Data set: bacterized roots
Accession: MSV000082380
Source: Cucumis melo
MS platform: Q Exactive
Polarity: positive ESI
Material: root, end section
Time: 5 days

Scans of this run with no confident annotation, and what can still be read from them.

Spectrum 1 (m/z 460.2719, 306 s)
strong (>30%): 133.0648 [C9H9O+]
medium (5-30%): 281.1383 [C15H21O5+] 119.0857 [C9H11+] 89.0599 363.3097
weak (<5%): 195.1227 [C8H19O5+] 131.0702 [C6H11O3+] 133.0859 263.1277 135.0800 95.0492 113.0596 151.0757
ID: Ion formula probably C26H38NO6+. Confidence 0.84.

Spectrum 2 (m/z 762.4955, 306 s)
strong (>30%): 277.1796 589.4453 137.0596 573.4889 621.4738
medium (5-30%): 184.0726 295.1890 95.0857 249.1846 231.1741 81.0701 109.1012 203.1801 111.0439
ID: Neutral losses: C2H8NO4P to 621.4738. Small ions: 111.0439 C6H7O2+, 109.1012 C8H13+, 95.0857 C7H11+, 81.0701 C6H9+.

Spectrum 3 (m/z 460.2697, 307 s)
strong (>30%): 133.0649 [C9H9O+] 89.0598 119.0854 [C9H11+] 363.3105
medium (5-30%): 281.1389 [C15H21O5+] 133.0855 195.1229 [C8H19O5+]
weak (<5%): 85.1014 [C6H13+] 135.0808 263.1283 177.1119 131.0701 259.8154 286.7102
ID: Ion formula probably C26H38NO6+. This scan alone may not settle the call. Confidence 0.82.
